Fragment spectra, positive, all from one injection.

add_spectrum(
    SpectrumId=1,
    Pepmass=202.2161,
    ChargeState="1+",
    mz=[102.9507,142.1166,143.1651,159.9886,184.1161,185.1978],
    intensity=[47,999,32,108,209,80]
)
Composition C12H28NO+; not identified further. Much of the strong signal is not assigned to this ion. It comes off at 88.5 min.

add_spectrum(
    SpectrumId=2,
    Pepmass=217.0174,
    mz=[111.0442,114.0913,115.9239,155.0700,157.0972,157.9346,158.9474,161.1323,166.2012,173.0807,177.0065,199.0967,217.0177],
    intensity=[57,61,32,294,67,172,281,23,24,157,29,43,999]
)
Low-mass fragments fit 111.0442 C6H7O2+. It comes off at 88.6 min.

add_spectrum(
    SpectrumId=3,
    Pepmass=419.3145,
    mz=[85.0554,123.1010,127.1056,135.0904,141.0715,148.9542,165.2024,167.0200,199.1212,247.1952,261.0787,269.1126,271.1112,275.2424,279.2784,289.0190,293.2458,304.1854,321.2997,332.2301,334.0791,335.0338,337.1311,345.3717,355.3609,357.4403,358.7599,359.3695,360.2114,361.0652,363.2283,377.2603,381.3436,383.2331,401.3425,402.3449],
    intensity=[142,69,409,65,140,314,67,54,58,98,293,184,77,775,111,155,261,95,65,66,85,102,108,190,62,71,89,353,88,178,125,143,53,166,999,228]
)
Ion formula probably C26H43O4+. Much of the strong signal is not assigned to this ion. It comes off at 88.8 min.

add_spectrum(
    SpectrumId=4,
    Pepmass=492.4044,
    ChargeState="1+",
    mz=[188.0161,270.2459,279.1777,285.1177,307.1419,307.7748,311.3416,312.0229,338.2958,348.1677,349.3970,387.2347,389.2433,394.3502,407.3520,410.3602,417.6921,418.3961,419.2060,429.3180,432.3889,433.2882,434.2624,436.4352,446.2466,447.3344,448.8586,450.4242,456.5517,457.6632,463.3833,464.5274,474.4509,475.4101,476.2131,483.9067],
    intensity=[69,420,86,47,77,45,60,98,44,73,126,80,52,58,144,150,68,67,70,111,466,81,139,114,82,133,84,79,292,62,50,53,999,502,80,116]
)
Assigned ions: 410.3602 C25H48NO3+, 407.3520 C26H47O3+. Ion formula probably C30H54NO4+. Much of the strong signal is not assigned to this ion. It comes off at 89.2 min.

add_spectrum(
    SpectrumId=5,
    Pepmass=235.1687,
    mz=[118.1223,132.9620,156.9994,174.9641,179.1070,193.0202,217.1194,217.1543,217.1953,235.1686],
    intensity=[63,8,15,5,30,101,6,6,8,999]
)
Mass differences fit C4H8 to 179.1070. Ion formula probably C15H23O2+. This spectrum alone may not be enough to confirm it. It comes off at 89.3 min.

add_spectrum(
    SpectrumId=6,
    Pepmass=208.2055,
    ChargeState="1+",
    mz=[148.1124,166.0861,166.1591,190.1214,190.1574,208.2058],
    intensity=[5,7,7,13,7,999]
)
Mass differences fit C3H6 to 166.1591. Ion formula probably C14H26N+. It comes off at 89.3 min.

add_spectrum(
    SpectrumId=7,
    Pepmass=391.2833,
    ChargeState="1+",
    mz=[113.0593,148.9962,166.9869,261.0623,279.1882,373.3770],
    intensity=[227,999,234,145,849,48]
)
Ion formula probably C24H39O4+. Much of the strong signal is not assigned to this ion. It comes off at 89.4 min.

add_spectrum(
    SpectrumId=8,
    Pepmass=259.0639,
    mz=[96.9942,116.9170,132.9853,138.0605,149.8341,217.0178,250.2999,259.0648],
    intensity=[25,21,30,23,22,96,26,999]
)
Mass differences fit C3H6 to 217.0178. Ion formula probably C12H11N4OS+. Estimated probability 0.53. It comes off at 89.5 min.

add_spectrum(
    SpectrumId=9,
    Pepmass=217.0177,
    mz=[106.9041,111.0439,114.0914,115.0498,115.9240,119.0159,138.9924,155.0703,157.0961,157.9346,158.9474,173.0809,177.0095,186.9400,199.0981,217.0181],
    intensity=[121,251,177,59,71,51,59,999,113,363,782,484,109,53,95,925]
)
Low-mass fragments fit 111.0439 C6H7O2+. It comes off at 89.6 min.

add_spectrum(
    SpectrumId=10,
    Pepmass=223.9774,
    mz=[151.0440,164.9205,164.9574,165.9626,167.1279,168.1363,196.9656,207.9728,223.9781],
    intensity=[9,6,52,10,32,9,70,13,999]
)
Likely inorganic or metal-containing ion. Estimated probability 0.80. It comes off at 89.6 min.

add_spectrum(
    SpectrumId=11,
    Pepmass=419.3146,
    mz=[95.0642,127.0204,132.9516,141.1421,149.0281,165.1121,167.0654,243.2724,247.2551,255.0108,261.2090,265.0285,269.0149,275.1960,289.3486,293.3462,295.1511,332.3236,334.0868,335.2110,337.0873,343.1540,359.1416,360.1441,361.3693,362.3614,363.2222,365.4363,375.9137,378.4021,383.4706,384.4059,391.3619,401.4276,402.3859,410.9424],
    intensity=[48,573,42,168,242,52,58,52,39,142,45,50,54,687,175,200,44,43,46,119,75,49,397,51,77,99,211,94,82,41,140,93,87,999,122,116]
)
Ion formula probably C26H43O4+. Much of the strong signal is not assigned to this ion. It comes off at 89.8 min.

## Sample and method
Organism or sample type: Papio anubis
MS platform: LTQ Orbitrap Velos (Thermo Scientific)
Material: fetal cardiac tissue
Dataset: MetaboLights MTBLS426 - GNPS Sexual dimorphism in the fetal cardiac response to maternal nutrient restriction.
